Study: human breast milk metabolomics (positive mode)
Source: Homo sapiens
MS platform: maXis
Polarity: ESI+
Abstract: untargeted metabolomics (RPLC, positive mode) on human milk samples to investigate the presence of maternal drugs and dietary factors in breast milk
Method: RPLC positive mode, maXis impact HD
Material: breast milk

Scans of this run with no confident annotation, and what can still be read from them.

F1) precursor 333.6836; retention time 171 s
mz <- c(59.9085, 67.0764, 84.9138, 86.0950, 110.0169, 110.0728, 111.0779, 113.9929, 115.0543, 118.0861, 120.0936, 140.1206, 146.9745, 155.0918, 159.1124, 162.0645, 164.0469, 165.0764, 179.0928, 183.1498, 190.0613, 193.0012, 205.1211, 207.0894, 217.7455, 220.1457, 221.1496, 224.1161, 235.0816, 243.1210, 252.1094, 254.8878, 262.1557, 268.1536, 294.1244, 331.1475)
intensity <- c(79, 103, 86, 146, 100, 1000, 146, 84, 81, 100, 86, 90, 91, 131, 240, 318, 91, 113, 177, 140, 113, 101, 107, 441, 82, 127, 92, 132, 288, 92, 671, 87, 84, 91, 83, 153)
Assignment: Fragments with one fitting formula: 118.0861 C5H12NO2+, 86.0950 C5H12N+. No formula scored well. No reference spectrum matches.

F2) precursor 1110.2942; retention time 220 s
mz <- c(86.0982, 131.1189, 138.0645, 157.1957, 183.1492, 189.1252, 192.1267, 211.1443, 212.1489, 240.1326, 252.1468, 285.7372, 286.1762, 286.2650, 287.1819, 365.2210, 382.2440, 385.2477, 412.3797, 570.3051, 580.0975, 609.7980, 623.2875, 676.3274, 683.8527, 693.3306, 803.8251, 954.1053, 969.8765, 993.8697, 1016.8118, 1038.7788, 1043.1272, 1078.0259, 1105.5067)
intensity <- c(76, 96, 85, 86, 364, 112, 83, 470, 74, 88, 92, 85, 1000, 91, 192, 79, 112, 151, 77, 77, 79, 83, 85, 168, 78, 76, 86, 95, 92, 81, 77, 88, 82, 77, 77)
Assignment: Fragments with one fitting formula: 157.1957 C11H25+, 86.0982 C5H12N+. No formula scored well. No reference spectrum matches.

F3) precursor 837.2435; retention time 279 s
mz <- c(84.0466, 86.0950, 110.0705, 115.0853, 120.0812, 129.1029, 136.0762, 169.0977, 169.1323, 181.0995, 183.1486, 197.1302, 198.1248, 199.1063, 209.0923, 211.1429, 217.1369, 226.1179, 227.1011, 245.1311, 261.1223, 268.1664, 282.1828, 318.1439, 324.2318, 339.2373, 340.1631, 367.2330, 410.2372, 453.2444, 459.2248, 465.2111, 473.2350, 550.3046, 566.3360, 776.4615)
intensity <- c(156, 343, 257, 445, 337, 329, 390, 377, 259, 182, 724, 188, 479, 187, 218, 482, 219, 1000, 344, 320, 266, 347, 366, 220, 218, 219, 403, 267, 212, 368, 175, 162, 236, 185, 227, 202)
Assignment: Fragments with one fitting formula: 120.0812 C8H10N+, 115.0853 C5H11N2O+, 86.0950 C5H12N+. Commonly read as 120.0812 (phenylalanine immonium), 86.0950 (leucine or isoleucine immonium), though other structures fit. No formula scored well. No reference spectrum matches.

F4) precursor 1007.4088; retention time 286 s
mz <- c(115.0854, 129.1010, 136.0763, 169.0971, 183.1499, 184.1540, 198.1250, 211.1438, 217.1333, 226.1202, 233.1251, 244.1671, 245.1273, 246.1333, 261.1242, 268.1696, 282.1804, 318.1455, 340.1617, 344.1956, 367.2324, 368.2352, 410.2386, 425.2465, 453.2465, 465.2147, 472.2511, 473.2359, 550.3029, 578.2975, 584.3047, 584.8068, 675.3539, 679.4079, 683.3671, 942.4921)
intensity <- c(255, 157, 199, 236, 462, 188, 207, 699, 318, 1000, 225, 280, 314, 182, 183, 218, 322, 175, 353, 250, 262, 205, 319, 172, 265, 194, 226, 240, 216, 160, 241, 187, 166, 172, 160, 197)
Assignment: Fragments with one fitting formula: 115.0854 C5H11N2O+. No formula scored well. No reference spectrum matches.

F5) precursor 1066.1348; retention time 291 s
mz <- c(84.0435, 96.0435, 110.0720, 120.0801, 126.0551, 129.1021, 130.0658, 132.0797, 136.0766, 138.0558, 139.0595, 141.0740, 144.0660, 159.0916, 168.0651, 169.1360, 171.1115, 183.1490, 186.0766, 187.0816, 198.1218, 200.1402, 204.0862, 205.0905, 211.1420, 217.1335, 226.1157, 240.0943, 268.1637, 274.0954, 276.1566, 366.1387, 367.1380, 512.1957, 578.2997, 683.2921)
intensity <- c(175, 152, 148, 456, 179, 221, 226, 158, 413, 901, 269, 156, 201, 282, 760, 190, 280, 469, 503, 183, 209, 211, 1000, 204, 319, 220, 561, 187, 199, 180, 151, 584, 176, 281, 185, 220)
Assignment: Fragments with one fitting formula: 144.0660 C6H10NO3+, 130.0658 C9H8N+. Commonly read as 130.0658 (indole methylene), though other structures fit. No formula scored well. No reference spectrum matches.

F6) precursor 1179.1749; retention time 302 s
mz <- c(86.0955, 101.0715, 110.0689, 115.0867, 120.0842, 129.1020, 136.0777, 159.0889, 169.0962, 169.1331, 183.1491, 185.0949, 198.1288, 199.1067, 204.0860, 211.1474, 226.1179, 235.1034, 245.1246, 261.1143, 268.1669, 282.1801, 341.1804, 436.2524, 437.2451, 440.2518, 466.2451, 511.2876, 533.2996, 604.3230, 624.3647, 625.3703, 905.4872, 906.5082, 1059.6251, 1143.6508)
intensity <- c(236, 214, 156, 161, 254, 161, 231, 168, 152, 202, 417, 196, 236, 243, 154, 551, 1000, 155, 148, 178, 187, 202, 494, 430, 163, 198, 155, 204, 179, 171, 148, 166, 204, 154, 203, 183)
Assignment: Fragments with one fitting formula: 115.0867 C5H11N2O+, 101.0715 C4H9N2O+, 86.0955 C5H12N+. Commonly read as 86.0955 (leucine or isoleucine immonium), though other structures fit. No formula scored well. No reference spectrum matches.

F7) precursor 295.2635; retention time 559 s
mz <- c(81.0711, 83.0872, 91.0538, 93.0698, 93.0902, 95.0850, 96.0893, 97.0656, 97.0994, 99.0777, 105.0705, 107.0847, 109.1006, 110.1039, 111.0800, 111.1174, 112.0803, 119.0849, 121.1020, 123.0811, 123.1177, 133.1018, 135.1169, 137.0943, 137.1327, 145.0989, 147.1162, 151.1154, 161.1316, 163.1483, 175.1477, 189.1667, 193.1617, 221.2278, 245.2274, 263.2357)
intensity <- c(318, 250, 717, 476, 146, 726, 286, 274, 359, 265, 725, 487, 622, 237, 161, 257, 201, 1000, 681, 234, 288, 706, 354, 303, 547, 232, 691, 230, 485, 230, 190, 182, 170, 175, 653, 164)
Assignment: Likely formula C19H34O2 ([M+H]+, ion C19H35O2+). A better scan would help confirm this.
Peak assignments: 81.0711 C6H9+; 83.0872 C6H11+; 91.0538 C7H7+; 93.0698 C7H9+; 95.0850 C7H11+; 97.0656 C6H9O+; 105.0705 C8H9+; 107.0847 C8H11+; 109.1006 C8H13+; 111.0800 C7H11O+; 111.1174 C8H15+; 119.0849 C9H11+; 121.1020 C9H13+; 123.0811 C8H11O+; 123.1177 C9H15+; 133.1018 C10H13+; 135.1169 C10H15+; 137.1327 C10H17+; 147.1162 C11H15+; 161.1316 C12H17+; 163.1483 C12H19+; 221.2278 C16H29+ (loss of C3H6O2); 245.2274 C18H29+ (loss of CH6O2); 263.2357 C18H31O+ (loss of CH4O)
